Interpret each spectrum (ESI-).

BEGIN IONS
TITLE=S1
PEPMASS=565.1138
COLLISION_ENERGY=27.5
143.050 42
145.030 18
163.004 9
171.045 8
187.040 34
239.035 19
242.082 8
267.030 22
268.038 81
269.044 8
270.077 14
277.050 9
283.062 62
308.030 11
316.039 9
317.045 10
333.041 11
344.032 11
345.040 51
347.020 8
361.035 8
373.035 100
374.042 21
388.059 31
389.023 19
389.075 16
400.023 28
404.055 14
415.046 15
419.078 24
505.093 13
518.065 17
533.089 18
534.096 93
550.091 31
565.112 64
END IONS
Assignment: Best ion formula, uncertain: C32H21O10-.
Assigned peaks: 565.112: C32H21O10- (precursor) | 550.091: C31H18O10-• | 534.096: C31H18O9-• | 533.089: C31H17O9- (loss of CH4O) | 505.093: C30H17O8- (loss of C2H4O2) | 419.078: C23H15O8- | 404.055: C22H12O8-• | 388.059: C22H12O7-• | 283.062: C16H11O5- | 268.038: C15H8O5-• | 187.040: C11H7O3- | 171.045: C11H7O2- | 145.030: C9H5O2- | 143.050: C10H7O-

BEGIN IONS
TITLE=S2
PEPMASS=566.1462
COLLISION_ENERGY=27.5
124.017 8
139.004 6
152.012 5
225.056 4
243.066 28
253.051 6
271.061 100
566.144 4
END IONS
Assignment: Ranked ion formulas (unconfirmed): C32H24NO9- (score 0.89, explains 96%). The first would be C32H25NO9 as [M-H]-. If C32H24NO9-: fragment formulas: 271.061 C15H11O5-, 253.051 C15H9O4-, 243.066 C14H11O4-, 225.056 C14H9O3-.

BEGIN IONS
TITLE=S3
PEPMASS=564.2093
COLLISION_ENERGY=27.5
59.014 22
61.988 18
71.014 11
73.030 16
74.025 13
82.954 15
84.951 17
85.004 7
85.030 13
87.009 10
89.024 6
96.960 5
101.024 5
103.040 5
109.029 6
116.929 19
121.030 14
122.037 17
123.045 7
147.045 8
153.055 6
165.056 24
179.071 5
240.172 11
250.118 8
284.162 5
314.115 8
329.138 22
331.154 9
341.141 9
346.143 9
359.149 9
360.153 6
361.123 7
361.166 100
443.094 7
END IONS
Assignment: Ranked ion formulas (unconfirmed): C20H40ClN3O11P- (score 0.10, explains 90%). Low-mass fragments fit 123.045 C7H7O2-, 109.029 C6H5O2-, 101.024 C4H5O3-, 89.024 C3H5O3-, 87.009 C3H3O3-, 85.030 C4H5O2-, 74.025 C2H4NO2-, 73.030 C3H5O2-, 71.014 C3H3O2-, 59.014 C2H3O2-.

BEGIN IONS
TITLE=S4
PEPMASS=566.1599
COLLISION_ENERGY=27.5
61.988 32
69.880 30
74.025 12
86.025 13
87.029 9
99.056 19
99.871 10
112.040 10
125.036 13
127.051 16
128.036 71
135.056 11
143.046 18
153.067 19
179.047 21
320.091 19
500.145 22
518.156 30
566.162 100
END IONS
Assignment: Mass differences fit CH4S to 518.156. Low-mass fragments fit 153.067 C7H9N2O2-, 135.056 C7H7N2O-, 128.036 C5H6NO3-, 127.051 C5H7N2O2-, 125.036 C5H5N2O2-, 112.040 C5H6NO2-, 99.056 C4H7N2O-, 86.025 C3H4NO2-, 74.025 C2H4NO2-.

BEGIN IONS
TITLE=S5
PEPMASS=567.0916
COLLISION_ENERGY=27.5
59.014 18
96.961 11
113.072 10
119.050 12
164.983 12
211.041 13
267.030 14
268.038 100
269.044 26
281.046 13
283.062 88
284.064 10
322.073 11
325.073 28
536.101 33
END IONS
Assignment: C25H24ClO13-; most likely C25H24O13 as [M+Cl]-. No structure assigned.
Assigned peaks: 325.073: C18H13O6- | 283.062: C16H11O5- | 281.046: C16H9O5- | 268.038: C15H8O5-• | 119.050: C8H7O- | 59.014: C2H3O2-

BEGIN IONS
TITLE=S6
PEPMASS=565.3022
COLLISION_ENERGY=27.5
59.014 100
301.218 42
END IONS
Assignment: Best ion formula, uncertain: C30H45O10-. Class: Prenol lipids.
Assigned peaks: 301.218: C20H29O2- | 59.014: C2H3O2-

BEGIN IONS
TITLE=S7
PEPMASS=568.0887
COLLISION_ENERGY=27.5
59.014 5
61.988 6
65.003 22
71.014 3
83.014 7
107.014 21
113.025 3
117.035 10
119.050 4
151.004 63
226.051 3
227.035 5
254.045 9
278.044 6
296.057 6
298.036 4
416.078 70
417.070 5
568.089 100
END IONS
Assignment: Ranked ion formulas (unconfirmed): C30H18NO11- (score 0.79, explains 100%). The first would be C30H19NO11 as [M-H]-. If C30H18NO11-: assigned ions: 416.078 C23H14NO7-, 298.036 C15H8NO6-, 296.057 C16H10NO5-, 254.045 C14H8NO4-, 227.035 C13H7O4-, 226.051 C13H8NO3-, 119.050 C8H7O-, 117.035 C8H5O-, 113.025 C5H5O3-, 83.014 C4H3O2-, 71.014 C3H3O2-, 65.003 C4HO-, 59.014 C2H3O2-.

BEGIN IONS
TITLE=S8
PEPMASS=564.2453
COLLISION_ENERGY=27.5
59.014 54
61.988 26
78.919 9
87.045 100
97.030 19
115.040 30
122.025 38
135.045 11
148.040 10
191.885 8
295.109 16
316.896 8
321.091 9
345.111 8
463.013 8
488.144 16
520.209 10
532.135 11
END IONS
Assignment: Best ion formula, uncertain: C28H38NO11-.
Assigned peaks: 148.040: C8H6NO2- | 135.045: C8H7O2- | 122.025: C6H4NO2- | 115.040: C5H7O3- | 97.030: C5H5O2- | 87.045: C4H7O2- | 59.014: C2H3O2-

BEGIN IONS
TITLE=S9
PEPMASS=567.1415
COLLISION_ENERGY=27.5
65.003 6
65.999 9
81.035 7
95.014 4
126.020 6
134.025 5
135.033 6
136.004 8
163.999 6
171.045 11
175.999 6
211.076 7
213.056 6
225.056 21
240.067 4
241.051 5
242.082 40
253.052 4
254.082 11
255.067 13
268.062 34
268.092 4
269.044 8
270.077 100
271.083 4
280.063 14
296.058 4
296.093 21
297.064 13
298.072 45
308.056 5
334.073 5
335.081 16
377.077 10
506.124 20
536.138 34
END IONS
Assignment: Ranked ion formulas (unconfirmed): C31H23N2O9- (score 0.32, explains 97%). Low-mass fragments fit 126.020 C5H4NO3-, 81.035 C5H5O-.

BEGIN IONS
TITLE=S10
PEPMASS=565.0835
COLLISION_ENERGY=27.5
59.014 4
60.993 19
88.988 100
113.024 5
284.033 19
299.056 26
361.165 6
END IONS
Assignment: Best ion formula, uncertain: C24H21O16-.
Assigned peaks: 299.056: C16H11O6- | 284.033: C15H8O6-• | 113.024: C5H5O3- | 88.988: C2HO4- | 60.993: CHO3- | 59.014: C2H3O2-

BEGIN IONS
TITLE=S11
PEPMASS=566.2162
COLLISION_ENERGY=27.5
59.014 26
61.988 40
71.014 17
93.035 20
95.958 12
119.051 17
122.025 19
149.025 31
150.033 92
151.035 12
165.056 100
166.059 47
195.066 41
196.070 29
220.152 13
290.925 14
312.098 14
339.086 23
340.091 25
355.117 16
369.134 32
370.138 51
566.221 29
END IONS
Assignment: Low-mass fragments fit 93.035 C6H5O-, 71.014 C3H3O2-, 59.014 C2H3O2-.

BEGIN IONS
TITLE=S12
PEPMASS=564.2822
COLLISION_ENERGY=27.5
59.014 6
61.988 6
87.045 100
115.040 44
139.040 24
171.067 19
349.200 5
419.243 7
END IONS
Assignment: Low-mass fragments fit 139.040 C7H7O3-, 115.040 C5H7O3-, 87.045 C4H7O2-, 59.014 C2H3O2-.

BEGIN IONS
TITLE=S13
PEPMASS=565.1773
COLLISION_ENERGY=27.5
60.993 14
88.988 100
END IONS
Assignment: Best ion formula, uncertain: C23H33O16-.
Assigned peaks: 88.988: C2HO4- | 60.993: CHO3-

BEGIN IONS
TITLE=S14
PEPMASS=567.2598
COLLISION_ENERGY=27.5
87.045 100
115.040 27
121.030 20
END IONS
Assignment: Ranked ion formulas (unconfirmed): C32H39O9- (score 0.89, explains 95%). The first would be C32H40O9 as [M-H]-. If C32H39O9-: assigned ions: 121.030 C7H5O2-, 115.040 C5H7O3-, 87.045 C4H7O2-.

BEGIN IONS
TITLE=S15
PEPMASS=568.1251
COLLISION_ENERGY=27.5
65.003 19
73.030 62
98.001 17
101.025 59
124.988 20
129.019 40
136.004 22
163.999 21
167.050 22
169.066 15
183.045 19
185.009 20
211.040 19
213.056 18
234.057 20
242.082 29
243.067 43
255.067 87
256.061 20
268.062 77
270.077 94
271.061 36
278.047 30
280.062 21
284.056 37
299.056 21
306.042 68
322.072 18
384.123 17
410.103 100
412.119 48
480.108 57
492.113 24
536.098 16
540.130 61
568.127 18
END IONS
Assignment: Ranked ion formulas (unconfirmed): C31H22NO10- (score 0.82, explains 93%). The first would be C31H23NO10 as [M-H]-. If C31H22NO10-: main product ions: 540.130 C30H22NO9-, 536.098 C30H18NO9-, 480.108 C28H18NO7-, 412.119 C25H18NO5-, 410.103 C25H16NO5-, 384.123 C24H18NO4-, 322.072 C18H12NO5-, 299.056 C16H11O6-, 284.056 C15H10NO5-, 280.062 C16H10NO4-, 271.061 C15H11O5-, 270.077 C15H12NO4-, 268.062 C15H10NO4-, 256.061 C14H10NO4-, 255.067 C15H11O4-, 243.067 C14H11O4-, 234.057 C15H8NO2-, 213.056 C13H9O3-, 211.040 C13H7O3-, 185.009 C7H5O6-, 183.045 C12H7O2-, 169.066 C12H9O-, 167.050 C12H7O-, 129.019 C5H5O4-, 101.025 C4H5O3-, 73.030 C3H5O2-, 65.003 C4HO-. Mass differences fit CO to 540.130.

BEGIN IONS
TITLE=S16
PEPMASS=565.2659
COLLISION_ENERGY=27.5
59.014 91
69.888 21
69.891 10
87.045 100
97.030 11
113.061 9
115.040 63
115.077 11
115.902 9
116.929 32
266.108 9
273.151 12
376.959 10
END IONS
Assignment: Best ion formula, uncertain: C29H41O11-.
Assigned peaks: 273.151: C17H21O3- | 115.077: C6H11O2- | 115.040: C5H7O3- | 113.061: C6H9O2- | 97.030: C5H5O2- | 87.045: C4H7O2- | 59.014: C2H3O2-

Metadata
Source given for the study: Scutellaria barbata
Mass spectrometer: Q Exactive
Data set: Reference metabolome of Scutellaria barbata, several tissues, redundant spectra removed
